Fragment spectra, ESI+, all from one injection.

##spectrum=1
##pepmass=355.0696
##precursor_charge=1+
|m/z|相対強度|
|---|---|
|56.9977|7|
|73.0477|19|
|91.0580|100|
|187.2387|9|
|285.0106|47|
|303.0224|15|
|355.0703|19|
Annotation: Likely siloxane background ion. RT 0.9 min.

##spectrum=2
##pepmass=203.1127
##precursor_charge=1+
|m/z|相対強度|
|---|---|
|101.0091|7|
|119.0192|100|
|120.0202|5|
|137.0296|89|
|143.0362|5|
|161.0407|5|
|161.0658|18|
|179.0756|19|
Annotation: Reads as magnesium adduct ion (MgC8H19O4+). RT 0.9 min.

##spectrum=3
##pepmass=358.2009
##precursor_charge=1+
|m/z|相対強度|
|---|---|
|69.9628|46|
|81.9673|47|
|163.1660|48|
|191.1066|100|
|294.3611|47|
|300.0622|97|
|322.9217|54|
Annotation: Best ion formula, uncertain: C21H28NO4+. Much of the strong signal is not assigned to this ion. RT 0.9 min.

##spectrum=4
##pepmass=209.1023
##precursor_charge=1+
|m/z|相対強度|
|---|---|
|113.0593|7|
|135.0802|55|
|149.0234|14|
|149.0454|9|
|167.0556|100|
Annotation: Best ion formula, uncertain: C8H17O6+. The spectrum may be mixed. RT 0.9 min.
Structure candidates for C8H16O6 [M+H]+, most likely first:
propan-2-yl (2S,3R,4R)-2,3,4,5-tetrahydroxypentanoate, CC(C)OC(=O)C(O)C(O)C(O)CO: 19%
other: 81%
Assigned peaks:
167.0556 C5H11O6+
149.0454 C5H9O5+
113.0593 C6H9O2+

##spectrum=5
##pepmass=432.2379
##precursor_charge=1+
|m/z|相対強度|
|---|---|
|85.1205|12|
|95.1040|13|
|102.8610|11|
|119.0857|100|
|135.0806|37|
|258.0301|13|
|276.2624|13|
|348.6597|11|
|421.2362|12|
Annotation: Best ion formula, uncertain: C24H34NO6+. RT 0.9 min.
Assigned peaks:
135.0806 C9H11O+
119.0857 C9H11+

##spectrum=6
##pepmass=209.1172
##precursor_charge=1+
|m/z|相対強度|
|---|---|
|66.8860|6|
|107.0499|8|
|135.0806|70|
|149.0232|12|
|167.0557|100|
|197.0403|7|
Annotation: The ion is C12H17O3+. Possibly formed in the source. Much of the strong signal is not assigned to this ion. The spectrum may be mixed. RT 0.9 min.

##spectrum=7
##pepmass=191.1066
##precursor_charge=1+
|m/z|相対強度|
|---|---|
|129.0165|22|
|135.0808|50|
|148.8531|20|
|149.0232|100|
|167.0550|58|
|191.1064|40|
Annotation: The ion is C12H15O2+. Another ion of the same compound would help confirm this. Much of the strong signal is not assigned to this ion. The spectrum may be mixed. RT 0.9 min.

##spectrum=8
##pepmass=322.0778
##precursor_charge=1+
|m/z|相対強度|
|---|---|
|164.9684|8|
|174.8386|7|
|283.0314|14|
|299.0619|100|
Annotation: Likely siloxane background ion. RT 0.9 min.

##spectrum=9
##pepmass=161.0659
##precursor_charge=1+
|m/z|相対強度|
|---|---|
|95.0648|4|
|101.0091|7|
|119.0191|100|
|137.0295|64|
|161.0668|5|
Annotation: Reads as magnesium adduct ion (MgC5H13O4+). RT 0.9 min.

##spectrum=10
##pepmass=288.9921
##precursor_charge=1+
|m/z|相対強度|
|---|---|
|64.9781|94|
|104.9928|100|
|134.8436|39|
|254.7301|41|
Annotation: Likely inorganic or metal-containing ion. RT 0.9 min.

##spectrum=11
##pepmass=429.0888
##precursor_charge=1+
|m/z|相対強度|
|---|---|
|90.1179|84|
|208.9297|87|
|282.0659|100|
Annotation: Likely siloxane background ion. This scan alone may not settle the call. RT 0.9 min.

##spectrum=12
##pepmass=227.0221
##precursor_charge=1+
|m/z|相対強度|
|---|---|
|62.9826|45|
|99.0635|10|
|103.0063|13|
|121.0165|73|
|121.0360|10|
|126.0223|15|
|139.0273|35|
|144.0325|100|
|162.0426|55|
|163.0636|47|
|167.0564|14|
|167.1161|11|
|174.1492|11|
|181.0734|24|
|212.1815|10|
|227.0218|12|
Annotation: Formula candidates: C9H8ClN2O3+ 0.48. RT 0.9 min.

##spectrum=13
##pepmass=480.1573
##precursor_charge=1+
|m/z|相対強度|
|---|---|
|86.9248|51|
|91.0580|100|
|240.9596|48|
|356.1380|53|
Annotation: Best ion formula, uncertain: C23H25F3N3O3S+. This scan alone may not settle the call. RT 0.9 min.
Assigned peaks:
356.1380 C20H17F3N3+
91.0580 C4H11S+

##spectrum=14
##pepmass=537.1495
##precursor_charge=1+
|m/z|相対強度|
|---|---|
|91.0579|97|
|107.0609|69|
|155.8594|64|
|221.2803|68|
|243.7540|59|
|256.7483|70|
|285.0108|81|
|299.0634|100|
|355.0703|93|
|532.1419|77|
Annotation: Likely siloxane background ion. This scan alone may not settle the call. RT 1.0 min.

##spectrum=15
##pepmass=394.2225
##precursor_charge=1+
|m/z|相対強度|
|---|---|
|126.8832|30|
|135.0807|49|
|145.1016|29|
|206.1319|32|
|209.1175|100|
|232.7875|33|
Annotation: Likely Bisphenol A bis(2,3-dihydroxypropyl) ether, CC(C)(c1ccc(OCC(O)CO)cc1)c1ccc(OCC(O)CO)cc1 (C21H28O6, [M+NH4]+). RT 1.0 min.
Structure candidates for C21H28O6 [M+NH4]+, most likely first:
Bisphenol A bis(2,3-dihydroxypropyl) ether, CC(C)(c1ccc(OCC(O)CO)cc1)c1ccc(OCC(O)CO)cc1: 85%
other: 15%
Assigned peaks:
209.1175 C12H17O3+ (piece *C(C)(C)c1ccc(OCC(O)CO)cc1)
206.1319 C13H18O2+•
145.1016 C11H13+
135.0807 C9H11O+

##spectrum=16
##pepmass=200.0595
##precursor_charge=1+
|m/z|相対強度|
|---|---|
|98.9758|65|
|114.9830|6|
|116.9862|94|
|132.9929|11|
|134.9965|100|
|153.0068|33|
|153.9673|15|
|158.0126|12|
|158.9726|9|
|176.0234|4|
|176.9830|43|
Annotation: Reads as calcium adduct ion (CaC8H13N2Na+). RT 1.0 min.

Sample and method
Source: Homo sapiens
MS platform: Thermo Scientific Q Exactive Orbitrap
Run details: material: cerebrospinal fluid; clinical group: secondary progressive multiple sclerosis; method: lipidomics positive mode; time: 6 months after transplantation; treatment: intracerebroventricular transplantation of allogeneic neural stem cells; time group: FU6
Data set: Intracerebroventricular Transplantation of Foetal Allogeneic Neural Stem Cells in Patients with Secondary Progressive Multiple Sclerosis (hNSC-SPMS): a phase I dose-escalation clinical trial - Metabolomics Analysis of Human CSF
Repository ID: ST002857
